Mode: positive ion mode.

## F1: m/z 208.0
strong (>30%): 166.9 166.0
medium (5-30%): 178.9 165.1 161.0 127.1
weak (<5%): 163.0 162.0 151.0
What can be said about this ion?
Likely inorganic or metal-containing ion. This scan alone may not settle the call. Confidence 0.78. Observed at 1266 s.

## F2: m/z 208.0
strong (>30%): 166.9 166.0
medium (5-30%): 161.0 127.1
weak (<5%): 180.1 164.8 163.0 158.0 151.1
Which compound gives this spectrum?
Likely inorganic or metal-containing ion. This scan alone may not settle the call. Confidence 0.77. Observed at 1268 s.

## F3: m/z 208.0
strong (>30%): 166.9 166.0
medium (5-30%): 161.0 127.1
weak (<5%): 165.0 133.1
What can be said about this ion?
Likely inorganic or metal-containing ion. This scan alone may not settle the call. Confidence 0.75. Observed at 1269 s.

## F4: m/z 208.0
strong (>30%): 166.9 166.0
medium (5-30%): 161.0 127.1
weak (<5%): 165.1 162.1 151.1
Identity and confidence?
Likely inorganic or metal-containing ion. Confidence 0.80. Observed at 1270 s.

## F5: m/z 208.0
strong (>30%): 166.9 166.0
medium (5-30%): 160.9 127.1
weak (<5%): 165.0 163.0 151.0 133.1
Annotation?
Likely inorganic or metal-containing ion. Confidence 0.65. Observed at 1271 s.

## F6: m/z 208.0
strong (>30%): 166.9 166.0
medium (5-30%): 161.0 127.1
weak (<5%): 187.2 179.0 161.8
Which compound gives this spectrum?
Likely inorganic or metal-containing ion. This scan alone may not settle the call. Confidence 0.74. Observed at 1272 s.

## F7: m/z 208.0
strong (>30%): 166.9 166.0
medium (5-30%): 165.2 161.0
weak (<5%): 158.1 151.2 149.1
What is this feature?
Likely inorganic or metal-containing ion. This scan alone may not settle the call. Confidence 0.78. Observed at 1273 s.

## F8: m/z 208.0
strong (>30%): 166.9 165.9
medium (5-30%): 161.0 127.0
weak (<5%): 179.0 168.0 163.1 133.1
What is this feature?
Likely inorganic or metal-containing ion. This scan alone may not settle the call. Confidence 0.78. Observed at 1275 s.

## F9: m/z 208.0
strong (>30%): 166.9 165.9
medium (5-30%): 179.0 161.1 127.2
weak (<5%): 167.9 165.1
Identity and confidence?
Likely inorganic or metal-containing ion. Confidence 0.80. Observed at 1276 s.

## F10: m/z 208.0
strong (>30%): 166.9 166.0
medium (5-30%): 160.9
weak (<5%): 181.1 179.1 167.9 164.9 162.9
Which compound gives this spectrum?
Likely inorganic or metal-containing ion. Confidence 0.80. Observed at 1277 s.

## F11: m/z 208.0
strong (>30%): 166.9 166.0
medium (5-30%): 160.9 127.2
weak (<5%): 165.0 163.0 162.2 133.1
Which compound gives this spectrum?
Likely inorganic or metal-containing ion. Confidence 0.65. Observed at 1278 s.

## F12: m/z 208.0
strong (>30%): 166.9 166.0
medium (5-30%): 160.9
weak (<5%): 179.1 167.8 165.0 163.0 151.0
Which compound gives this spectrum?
Likely inorganic or metal-containing ion. This scan alone may not settle the call. Confidence 0.78. Observed at 1280 s.

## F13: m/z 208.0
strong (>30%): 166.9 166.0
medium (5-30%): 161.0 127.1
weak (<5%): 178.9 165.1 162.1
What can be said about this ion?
Likely inorganic or metal-containing ion. This scan alone may not settle the call. Confidence 0.77. Observed at 1282 s.

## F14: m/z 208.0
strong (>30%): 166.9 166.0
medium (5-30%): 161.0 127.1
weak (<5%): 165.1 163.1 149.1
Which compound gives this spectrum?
Likely inorganic or metal-containing ion. Confidence 0.80. Observed at 1283 s.

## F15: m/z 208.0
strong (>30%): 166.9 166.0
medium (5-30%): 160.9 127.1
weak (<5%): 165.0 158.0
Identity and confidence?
Likely inorganic or metal-containing ion. Confidence 0.80. Observed at 1284 s.

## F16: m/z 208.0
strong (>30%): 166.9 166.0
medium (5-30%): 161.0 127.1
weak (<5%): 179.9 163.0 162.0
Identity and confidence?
Likely inorganic or metal-containing ion. This scan alone may not settle the call. Confidence 0.77. Observed at 1285 s.

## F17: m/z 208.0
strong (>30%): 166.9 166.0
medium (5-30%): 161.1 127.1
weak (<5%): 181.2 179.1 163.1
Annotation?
Likely inorganic or metal-containing ion. This scan alone may not settle the call. Confidence 0.78. Observed at 1286 s.

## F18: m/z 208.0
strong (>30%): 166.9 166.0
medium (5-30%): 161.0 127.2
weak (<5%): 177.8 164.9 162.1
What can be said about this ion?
Likely inorganic or metal-containing ion. This scan alone may not settle the call. Confidence 0.78. Observed at 1287 s.

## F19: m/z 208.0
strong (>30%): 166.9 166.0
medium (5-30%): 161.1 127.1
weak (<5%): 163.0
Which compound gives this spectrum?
Likely inorganic or metal-containing ion. Confidence 0.80. Observed at 1289 s.

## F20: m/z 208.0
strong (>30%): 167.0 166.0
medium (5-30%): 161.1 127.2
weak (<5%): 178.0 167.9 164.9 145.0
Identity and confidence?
Likely inorganic or metal-containing ion. This scan alone may not settle the call. Confidence 0.78. Observed at 1290 s.

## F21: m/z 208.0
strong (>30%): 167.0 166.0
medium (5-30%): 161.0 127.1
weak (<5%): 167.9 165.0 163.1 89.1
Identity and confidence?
Likely inorganic or metal-containing ion. This scan alone may not settle the call. Confidence 0.78. Observed at 1291 s.

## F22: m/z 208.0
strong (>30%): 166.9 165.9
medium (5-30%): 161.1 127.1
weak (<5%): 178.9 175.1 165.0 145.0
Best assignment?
Likely inorganic or metal-containing ion. This scan alone may not settle the call. Confidence 0.69. Observed at 1292 s.

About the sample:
Source: Thalassiosira pseudonana
Mass spectrometer: Thermo Scientific LTQ FT Ultra
Run details: method: reverse phase LC, LTQ FT Ultra, ESI positive; extract: 90:10 water:acetonitrile
Study: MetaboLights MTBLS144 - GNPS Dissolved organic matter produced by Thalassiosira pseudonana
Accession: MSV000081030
